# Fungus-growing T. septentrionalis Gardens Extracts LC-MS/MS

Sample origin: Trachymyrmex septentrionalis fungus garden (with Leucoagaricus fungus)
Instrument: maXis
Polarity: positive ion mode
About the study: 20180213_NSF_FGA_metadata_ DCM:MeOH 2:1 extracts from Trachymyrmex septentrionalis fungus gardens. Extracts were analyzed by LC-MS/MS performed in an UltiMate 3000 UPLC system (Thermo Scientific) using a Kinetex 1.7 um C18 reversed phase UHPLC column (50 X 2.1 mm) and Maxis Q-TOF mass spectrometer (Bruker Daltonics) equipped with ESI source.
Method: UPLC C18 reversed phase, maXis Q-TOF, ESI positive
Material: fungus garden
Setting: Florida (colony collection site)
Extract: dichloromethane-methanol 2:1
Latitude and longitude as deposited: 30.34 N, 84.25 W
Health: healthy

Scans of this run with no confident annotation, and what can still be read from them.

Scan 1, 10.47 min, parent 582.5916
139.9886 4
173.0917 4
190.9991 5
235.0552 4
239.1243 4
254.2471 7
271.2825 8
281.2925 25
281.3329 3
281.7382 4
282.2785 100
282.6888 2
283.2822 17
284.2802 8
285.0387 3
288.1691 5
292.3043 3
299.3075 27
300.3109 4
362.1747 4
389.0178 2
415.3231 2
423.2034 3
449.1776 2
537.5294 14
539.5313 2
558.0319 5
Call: [M+NH4]+ of C36H72N2O2; a weak lead is N-[2-(hexadecanoylamino)ethyl]octadecanamide, CCCCCCCCCCCCCCCCCC(=O)NCCNC(=O)CCCCCCCCCCCCCCC or something close to it. A better scan would help confirm this. Estimated probability 0.67.
Annotated peaks: 254.2471 C16H32NO+; 282.2785 C18H36NO+; 299.3075 C18H39N2O+
Structure candidates for C36H72N2O2 [M+NH4]+, most likely first: 0.67 N-[2-(hexadecanoylamino)ethyl]octadecanamide, CCCCCCCCCCCCCCCCCC(=O)NCCNC(=O)CCCCCCCCCCCCCCC; 0.33 other

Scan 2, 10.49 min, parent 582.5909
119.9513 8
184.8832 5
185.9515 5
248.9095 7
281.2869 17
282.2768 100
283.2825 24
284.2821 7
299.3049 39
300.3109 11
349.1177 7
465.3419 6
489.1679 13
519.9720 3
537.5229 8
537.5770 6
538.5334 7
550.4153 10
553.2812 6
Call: Ion formula probably C36H76N3O2+. A better scan would help confirm this.

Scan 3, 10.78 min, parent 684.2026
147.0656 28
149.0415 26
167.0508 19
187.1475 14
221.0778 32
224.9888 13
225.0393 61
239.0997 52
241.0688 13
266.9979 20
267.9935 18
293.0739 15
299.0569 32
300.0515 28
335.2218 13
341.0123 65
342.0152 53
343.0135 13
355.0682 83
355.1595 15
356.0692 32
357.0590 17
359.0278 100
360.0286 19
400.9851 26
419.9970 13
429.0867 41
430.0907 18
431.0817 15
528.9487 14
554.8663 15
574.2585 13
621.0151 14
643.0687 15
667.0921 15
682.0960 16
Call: Likely siloxane background ion. A better scan would help confirm this. Estimated probability 0.93.

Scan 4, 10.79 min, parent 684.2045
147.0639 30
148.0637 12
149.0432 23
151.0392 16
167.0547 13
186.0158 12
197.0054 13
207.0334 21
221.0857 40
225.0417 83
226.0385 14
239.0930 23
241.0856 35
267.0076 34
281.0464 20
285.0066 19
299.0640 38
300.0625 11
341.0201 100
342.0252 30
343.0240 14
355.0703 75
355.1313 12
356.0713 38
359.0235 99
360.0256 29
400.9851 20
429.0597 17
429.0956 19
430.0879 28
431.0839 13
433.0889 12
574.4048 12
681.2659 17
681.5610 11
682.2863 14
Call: Likely siloxane background ion. A better scan would help confirm this. Estimated probability 0.93.

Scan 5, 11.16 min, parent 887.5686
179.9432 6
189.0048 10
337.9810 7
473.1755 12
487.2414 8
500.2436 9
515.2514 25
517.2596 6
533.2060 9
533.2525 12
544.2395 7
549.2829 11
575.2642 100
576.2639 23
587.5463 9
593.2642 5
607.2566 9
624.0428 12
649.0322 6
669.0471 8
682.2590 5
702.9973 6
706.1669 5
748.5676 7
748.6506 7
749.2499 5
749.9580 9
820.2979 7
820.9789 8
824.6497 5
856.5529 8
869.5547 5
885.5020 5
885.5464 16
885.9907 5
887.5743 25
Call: Ion formula probably C55H75N4O6+. Estimated probability 0.61.
Annotated peaks: 500.2436 C31H34NO5+; 515.2514 C31H35N2O5+; 533.2060 C33H29N2O5+; 575.2642 C35H35N4O4+; 576.2639 C36H36N2O5+•; 593.2642 C36H37N2O6+; 607.2566 C35H35N4O6+; 869.5547 C55H73N4O5+ (H2O lost); 887.5743 C55H75N4O6+ (precursor)

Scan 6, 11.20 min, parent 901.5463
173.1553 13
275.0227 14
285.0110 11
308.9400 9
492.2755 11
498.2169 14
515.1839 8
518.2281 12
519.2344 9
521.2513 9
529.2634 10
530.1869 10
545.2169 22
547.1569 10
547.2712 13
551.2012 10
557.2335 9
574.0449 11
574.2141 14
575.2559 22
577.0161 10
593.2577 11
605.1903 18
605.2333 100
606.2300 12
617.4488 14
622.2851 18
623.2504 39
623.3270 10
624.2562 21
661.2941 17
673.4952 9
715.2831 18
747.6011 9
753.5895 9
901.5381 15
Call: Ion formula probably C55H73N4O7+. Estimated probability 0.58.
Annotated peaks: 492.2755 C30H38NO5+; 498.2169 C33H28N3O2+; 518.2281 C29H32N3O6+; 519.2344 C31H35O7+; 530.1869 C33H26N2O5+•; 545.2169 C33H29N4O4+; 557.2335 C37H33O5+; 574.2141 C35H30N2O6+•; 575.2559 C36H35N2O5+; 593.2577 C37H37O7+; 605.2333 C36H33N2O7+; 622.2851 C38H40NO7+; 623.2504 C35H35N4O7+; 624.2562 C35H36N4O7+•; 661.2941 C40H41N2O7+; 901.5381 C55H73N4O7+ (precursor)
Structure candidates for C55H72N4O7 [M+H]+, most likely first: 0.14 C=Cc1c(C)c2cc3nc(c4c5[nH]c(cc6nc(cc1[nH]2)C(C=O)=C6CC)c(C)c5C(=O)C4(O)C(=O)OC)C(CCC(=O)OCC=C(C)CCCC(C)CCCC(C)CCCC(C)C)C3C; 0.04 C=CC1=C(C)C2=NC1=CC1=NC(=C(CC)C1=CO)C=c1[nH]c3c(c1C)C(=O)C(O)(C(=O)OC)C=3C1=NC(=C2)C(C)C1CCC(=O)OCC=C(C)CCCC(C)CCCC(C)CCCC(C)C; 0.82 other

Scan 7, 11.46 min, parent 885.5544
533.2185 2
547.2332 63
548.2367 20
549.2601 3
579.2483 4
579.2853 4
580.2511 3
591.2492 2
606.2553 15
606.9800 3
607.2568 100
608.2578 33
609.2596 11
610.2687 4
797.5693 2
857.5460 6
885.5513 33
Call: C55H73N4O6+; most likely C55H72N4O6 as [M+H]+. No structure assigned. Estimated probability 0.87.
Annotated peaks: 547.2332 C33H31N4O4+; 579.2483 C35H35N2O6+; 607.2568 C35H35N4O6+; 885.5513 C55H73N4O6+ (precursor)
Structure candidates for C55H72N4O6 [M+H]+, most likely first: 0.30 C=CC1=C(C)C2=NC1=CC1=NC(=C(CC)C1=CO)C=c1[nH]c3c(c1C)C(=O)C(C(=O)OC)C=3C1=NC(=C2)C(C)C1CCC(=O)OCC=C(C)CCCC(C)CCCC(C)CCCC(C)C; 0.07 C=CC1=C(C)C2=NC1=CC1=NC(=CC3=NC4=C(C5=NC(=C2)C(C)C5CCC(=O)OCC=C(C)CCCC(C)CCCC(C)CCCC(C)C)C(O)(C(=O)OC)C(=O)C4=C3C)C(CC)=C1C; 0.04 C=CC1=C2C=C3N=C(C=c4[nH]c5c(c4C)C(=O)C(C(=O)OC)C=5C4=NC(=CC(=N2)C1=CO)C(C)C4CCC(=O)OCC=C(C)CCCC(C)CCCC(C)CCCC(C)C)C(CC)=C3C; 0.59 other

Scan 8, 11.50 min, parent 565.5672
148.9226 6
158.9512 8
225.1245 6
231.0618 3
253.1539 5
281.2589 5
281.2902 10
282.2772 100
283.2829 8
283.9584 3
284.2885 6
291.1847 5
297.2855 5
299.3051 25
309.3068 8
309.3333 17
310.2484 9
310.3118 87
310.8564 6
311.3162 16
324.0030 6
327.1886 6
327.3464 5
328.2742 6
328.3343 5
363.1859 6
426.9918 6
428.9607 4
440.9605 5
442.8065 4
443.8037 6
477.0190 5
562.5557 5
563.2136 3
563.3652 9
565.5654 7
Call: [M+H]+ of C36H72N2O2; probably N-[2-(hexadecanoylamino)ethyl]octadecanamide, CCCCCCCCCCCCCCCCCC(=O)NCCNC(=O)CCCCCCCCCCCCCCC or a near isomer. Likely class: Fatty Acyls. A better scan would help confirm this. Estimated probability 0.74.
Annotated peaks: 281.2589 C17H33N2O+; 282.2772 C18H36NO+; 299.3051 C18H39N2O+; 310.3118 C20H40NO+; 565.5654 C36H73N2O2+ (precursor)
Structure candidates for C36H72N2O2 [M+H]+, most likely first: 0.74 N-[2-(hexadecanoylamino)ethyl]octadecanamide, CCCCCCCCCCCCCCCCCC(=O)NCCNC(=O)CCCCCCCCCCCCCCC; 0.26 other

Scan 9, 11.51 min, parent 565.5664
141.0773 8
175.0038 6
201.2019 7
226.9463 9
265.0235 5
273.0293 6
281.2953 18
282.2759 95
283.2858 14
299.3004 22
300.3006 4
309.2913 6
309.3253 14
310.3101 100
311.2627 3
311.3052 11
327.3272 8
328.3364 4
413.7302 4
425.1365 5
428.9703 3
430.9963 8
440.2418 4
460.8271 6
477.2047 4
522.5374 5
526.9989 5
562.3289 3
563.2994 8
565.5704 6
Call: [M+H]+ of C36H72N2O2; probably N-[2-(hexadecanoylamino)ethyl]octadecanamide, CCCCCCCCCCCCCCCCCC(=O)NCCNC(=O)CCCCCCCCCCCCCCC or a near isomer. A better scan would help confirm this. Estimated probability 0.74.
Annotated peaks: 281.2953 C18H37N2+; 309.2913 C19H37N2O+; 309.3253 C20H41N2+; 310.3101 C20H40NO+; 311.3052 C19H39N2O+; 327.3272 C21H43O2+; 565.5704 C36H73N2O2+ (precursor)
Structure candidates for C36H72N2O2 [M+H]+, most likely first: 0.74 N-[2-(hexadecanoylamino)ethyl]octadecanamide, CCCCCCCCCCCCCCCCCC(=O)NCCNC(=O)CCCCCCCCCCCCCCC; 0.26 other

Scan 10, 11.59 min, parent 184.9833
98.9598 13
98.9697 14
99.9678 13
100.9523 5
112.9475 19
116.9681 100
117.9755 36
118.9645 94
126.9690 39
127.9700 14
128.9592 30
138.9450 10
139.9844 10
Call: Likely inorganic or metal-containing ion. Estimated probability 0.80.

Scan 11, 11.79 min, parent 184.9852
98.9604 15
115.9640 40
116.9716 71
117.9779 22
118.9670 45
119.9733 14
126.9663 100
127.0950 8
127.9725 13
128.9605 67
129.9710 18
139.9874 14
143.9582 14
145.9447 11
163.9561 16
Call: Likely inorganic or metal-containing ion. Estimated probability 0.80.

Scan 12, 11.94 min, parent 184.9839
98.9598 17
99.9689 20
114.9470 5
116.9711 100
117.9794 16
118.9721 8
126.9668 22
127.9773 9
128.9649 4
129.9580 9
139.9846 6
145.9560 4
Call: Likely inorganic or metal-containing ion. Estimated probability 0.80.

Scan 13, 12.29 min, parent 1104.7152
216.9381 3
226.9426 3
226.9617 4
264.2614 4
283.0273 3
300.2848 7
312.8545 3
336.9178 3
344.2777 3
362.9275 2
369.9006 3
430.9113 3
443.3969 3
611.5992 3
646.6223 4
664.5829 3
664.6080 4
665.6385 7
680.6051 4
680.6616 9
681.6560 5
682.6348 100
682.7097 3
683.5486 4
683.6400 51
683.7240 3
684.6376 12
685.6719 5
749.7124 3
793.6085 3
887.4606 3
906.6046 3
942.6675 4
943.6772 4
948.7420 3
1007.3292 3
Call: [M+H]+ of C54H106NO19P; a weak lead is MIPC-D (C24), CCCCCCCCCCCCCCCCCCCCCC(O)C(O)C(=O)NC(COP(=O)(O)OC1C(O)C(O)C(O)C(O)C1OC1OC(CO)C(O)C(O)C1O)C(O)C(O)CCCCCCCCCCCCCC or something close to it. Estimated probability 0.51.
Annotated peaks: 646.6223 C39H85NO3P+; 682.6348 C42H84NO5+; 684.6376 C42H87NO3P+; 685.6719 C43H89O5+; 943.6772 C52H95O14+
Structure candidates for C54H106NO19P [M+H]+, most likely first: 0.10 MIPC-D (C24), CCCCCCCCCCCCCCCCCCCCCC(O)C(O)C(=O)NC(COP(=O)(O)OC1C(O)C(O)C(O)C(O)C1OC1OC(CO)C(O)C(O)C1O)C(O)C(O)CCCCCCCCCCCCCC; 0.90 other

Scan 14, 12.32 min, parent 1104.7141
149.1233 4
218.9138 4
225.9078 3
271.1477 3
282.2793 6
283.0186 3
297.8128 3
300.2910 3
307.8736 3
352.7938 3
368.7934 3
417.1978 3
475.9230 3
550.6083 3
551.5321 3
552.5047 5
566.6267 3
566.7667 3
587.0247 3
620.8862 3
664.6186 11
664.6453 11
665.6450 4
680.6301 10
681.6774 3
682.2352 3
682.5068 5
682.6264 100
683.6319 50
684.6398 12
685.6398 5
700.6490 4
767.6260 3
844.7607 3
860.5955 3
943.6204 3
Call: [M+H]+ of C54H106NO19P; a weak lead is MIPC-D (C24), CCCCCCCCCCCCCCCCCCCCCC(O)C(O)C(=O)NC(COP(=O)(O)OC1C(O)C(O)C(O)C(O)C1OC1OC(CO)C(O)C(O)C1O)C(O)C(O)CCCCCCCCCCCCCC or something close to it. A better scan would help confirm this. Estimated probability 0.51.
Annotated peaks: 282.2793 C18H36NO+; 682.6264 C42H85NO3P+; 684.6398 C42H87NO3P+; 685.6398 C42H85O6+
Structure candidates for C54H106NO19P [M+H]+, most likely first: 0.17 MIPC-D (C24), CCCCCCCCCCCCCCCCCCCCCC(O)C(O)C(=O)NC(COP(=O)(O)OC1C(O)C(O)C(O)C(O)C1OC1OC(CO)C(O)C(O)C1O)C(O)C(O)CCCCCCCCCCCCCC; 0.83 other

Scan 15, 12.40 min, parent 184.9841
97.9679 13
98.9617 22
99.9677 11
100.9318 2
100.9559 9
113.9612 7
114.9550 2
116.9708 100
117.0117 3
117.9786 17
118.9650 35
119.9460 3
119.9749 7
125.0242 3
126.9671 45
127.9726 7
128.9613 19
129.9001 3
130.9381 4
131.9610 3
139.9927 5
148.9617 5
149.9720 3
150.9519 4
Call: Likely inorganic or metal-containing ion. Estimated probability 0.80.

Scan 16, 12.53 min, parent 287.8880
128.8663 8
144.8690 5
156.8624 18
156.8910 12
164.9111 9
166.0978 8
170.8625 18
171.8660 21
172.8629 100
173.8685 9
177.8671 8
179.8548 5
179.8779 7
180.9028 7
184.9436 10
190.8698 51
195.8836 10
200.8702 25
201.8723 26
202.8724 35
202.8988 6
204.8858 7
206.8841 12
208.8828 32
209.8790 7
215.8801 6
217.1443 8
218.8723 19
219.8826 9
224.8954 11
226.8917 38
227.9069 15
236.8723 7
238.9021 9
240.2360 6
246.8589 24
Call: Ion formula probably C4H5Cl2KNO5S+. A better scan would help confirm this.

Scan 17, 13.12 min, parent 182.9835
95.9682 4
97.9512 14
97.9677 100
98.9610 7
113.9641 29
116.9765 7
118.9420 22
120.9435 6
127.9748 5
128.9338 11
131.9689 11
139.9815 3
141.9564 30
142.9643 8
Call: Likely inorganic or metal-containing ion. Estimated probability 0.80.
